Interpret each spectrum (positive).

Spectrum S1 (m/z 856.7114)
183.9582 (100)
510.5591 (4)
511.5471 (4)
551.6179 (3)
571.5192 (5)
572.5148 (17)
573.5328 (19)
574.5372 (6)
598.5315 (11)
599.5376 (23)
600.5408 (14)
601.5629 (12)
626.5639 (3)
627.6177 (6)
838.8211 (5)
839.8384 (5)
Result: Tentative composition C50H99NO7P+. This scan alone may not settle the call. Observed at 70.6 min.

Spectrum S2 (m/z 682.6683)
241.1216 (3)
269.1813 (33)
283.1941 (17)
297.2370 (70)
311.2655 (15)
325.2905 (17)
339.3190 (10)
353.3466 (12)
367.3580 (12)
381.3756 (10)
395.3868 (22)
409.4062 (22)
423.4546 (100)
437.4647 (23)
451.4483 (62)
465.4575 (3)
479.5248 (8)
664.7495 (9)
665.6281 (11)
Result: Composition C43H88NO4+; not identified further. Observed at 70.6 min.

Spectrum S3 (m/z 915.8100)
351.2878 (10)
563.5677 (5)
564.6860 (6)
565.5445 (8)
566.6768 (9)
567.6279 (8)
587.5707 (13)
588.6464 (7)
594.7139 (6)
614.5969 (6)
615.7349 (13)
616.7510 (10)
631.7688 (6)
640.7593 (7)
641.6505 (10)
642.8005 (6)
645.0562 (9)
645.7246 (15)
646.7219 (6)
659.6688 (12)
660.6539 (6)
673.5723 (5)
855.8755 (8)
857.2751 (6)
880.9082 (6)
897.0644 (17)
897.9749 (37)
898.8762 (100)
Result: Tentative composition C57H107N2O6+. This ion alone may not settle the call. Observed at 70.6 min.

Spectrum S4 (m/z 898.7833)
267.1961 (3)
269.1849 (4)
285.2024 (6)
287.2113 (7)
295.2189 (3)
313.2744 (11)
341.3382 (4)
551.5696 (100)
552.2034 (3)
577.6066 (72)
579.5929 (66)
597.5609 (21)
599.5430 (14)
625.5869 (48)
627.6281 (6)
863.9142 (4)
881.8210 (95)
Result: Tentative composition C57H104NO6+. Some main peaks are unassigned, so the spectrum may be mixed. Observed at 70.7 min.

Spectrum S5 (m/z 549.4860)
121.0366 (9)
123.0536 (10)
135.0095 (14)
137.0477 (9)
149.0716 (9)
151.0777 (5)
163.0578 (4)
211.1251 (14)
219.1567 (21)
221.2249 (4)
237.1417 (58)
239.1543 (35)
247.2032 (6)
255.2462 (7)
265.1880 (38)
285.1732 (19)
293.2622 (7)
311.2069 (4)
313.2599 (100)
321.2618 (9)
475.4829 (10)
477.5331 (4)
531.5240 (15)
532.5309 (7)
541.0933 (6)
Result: Tentative composition C35H65O4+. This scan alone may not settle the call. Observed at 70.7 min.

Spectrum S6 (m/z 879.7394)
571.5505 (5)
573.5690 (17)
575.6337 (7)
577.7053 (7)
578.6090 (4)
579.6827 (5)
595.5984 (12)
597.6124 (84)
598.6343 (5)
599.6235 (50)
601.6115 (9)
605.7262 (4)
623.5989 (100) [C40H79O4+]
624.6003 (6)
625.6271 (24)
651.7375 (6)
819.7184 (21) [C53H96NaO4+ (C2H4O2 lost)]
820.7308 (26) [C55H96O4+•]
861.9312 (6)
862.9944 (4)
Result: C55H100NaO6+; most likely C55H100O6 as [M+Na]+. No structure assigned. Likely class: Glycerolipids. This scan alone may not settle the call. Confidence 0.89. Observed at 70.8 min.

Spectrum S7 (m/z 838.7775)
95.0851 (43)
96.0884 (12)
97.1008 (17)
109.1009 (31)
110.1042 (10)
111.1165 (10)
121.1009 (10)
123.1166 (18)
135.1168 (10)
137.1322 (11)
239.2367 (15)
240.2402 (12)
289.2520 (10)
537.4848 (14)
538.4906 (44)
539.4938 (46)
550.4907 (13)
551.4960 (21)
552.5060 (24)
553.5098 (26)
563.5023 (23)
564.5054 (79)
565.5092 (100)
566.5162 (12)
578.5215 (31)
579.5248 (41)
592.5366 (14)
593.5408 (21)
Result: By mass alone: 137.1322 C10H17+, 135.1168 C10H15+, 123.1166 C9H15+, 121.1009 C9H13+, 111.1165 C8H15+, 109.1009 C8H13+, 97.1008 C7H13+, 95.0851 C7H11+. Formula: undetermined. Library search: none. Observed at 70.8 min.

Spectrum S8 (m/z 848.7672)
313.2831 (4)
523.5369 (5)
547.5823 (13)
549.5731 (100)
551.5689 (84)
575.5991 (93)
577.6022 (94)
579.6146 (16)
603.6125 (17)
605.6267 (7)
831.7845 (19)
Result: Tentative composition C53H102NO6+. This scan alone may not settle the call. Observed at 70.9 min.

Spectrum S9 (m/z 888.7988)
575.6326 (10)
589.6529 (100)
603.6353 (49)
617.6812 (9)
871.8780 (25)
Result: Tentative composition C56H106NO6+. This scan alone may not settle the call. Confidence 0.72. Observed at 70.9 min.

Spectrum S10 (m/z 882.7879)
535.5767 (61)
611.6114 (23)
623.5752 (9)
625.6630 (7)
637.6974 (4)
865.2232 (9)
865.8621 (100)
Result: Tentative composition C57H104NO5+. This scan alone may not settle the call. Observed at 71.0 min.

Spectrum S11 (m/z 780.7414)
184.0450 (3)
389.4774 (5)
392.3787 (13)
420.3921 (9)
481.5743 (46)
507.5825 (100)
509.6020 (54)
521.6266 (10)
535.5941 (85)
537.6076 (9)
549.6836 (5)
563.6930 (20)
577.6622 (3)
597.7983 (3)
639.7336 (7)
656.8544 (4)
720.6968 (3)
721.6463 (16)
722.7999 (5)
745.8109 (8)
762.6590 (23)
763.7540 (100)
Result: Tentative composition C49H98NO5+. This scan alone may not settle the call. Observed at 71.0 min.

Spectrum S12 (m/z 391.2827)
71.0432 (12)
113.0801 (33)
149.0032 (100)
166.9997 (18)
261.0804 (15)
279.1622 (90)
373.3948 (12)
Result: Tentative composition C24H39O4+. This scan alone may not settle the call. Some main peaks are unassigned, so the spectrum may be mixed. Observed at 71.0 min.

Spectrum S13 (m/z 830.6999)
184.0001 (100) [C3H7NO6P+]
509.6116 (4)
573.5915 (7)
689.7812 (4)
812.9515 (4)
Result: Likely the lipid PC O-40:1 (C48H96NO7P, [M+H]+). Confidence 0.84. Observed at 71.0 min.

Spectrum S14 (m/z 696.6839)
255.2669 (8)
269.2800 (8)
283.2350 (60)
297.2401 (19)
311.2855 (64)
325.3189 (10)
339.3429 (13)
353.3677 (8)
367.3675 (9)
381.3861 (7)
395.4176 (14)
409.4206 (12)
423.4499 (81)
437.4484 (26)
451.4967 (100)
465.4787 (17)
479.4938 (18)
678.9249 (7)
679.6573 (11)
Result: Tentative composition C44H90NO4+. This scan alone may not settle the call. Some main peaks are unassigned, so the spectrum may be mixed. Observed at 71.1 min.

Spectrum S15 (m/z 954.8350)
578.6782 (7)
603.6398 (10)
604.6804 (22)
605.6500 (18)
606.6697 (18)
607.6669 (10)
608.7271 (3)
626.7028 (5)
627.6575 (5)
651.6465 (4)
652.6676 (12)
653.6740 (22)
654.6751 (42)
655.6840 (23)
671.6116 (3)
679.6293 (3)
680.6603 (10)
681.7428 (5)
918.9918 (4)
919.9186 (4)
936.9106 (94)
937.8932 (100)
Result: Tentative composition C61H110NO6+. What was isolated is the M+2 isotope of that ion. Observed at 71.1 min.

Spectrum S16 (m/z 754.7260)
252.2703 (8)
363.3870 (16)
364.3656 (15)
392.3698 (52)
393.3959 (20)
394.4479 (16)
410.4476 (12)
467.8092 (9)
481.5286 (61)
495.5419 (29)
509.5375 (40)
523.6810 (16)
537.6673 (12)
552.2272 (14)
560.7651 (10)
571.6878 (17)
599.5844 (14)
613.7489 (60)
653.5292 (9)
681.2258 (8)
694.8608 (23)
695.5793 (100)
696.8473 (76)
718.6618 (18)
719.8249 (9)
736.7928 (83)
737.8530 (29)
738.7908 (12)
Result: Tentative composition C47H96NO5+. Observed at 71.1 min.

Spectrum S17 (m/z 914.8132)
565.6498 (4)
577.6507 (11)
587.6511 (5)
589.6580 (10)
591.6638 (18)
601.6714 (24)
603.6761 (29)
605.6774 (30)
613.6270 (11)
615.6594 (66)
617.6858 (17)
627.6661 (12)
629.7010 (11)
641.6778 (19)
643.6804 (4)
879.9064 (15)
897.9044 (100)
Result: Tentative composition C58H108NO6+. Observed at 71.1 min.

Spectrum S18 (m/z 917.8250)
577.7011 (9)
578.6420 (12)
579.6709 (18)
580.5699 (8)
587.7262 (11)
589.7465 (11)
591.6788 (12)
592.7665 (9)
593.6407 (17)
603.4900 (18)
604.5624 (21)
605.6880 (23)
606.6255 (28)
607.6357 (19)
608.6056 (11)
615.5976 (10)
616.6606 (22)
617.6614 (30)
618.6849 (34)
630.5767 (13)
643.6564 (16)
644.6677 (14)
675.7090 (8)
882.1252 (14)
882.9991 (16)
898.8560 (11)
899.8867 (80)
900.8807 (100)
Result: Tentative composition C57H109N2O6+. This scan alone may not settle the call. Observed at 71.2 min.

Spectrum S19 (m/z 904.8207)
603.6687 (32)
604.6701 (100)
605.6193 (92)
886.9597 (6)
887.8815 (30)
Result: Tentative composition C57H108NO6+. What was isolated is the M+2 isotope of that ion. Observed at 71.2 min.

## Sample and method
Sample origin: Homo sapiens
Mass spectrometer: LTQ Orbitrap Velos
Study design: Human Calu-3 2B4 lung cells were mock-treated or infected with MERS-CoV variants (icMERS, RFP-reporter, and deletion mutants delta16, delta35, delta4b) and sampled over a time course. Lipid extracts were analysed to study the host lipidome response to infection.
Sample metadata: treatment: MERS-CoV delta16 mutant infection; method: lipidomics, positive mode; material: Calu-3 2B4 cells; time: 3 hours
Data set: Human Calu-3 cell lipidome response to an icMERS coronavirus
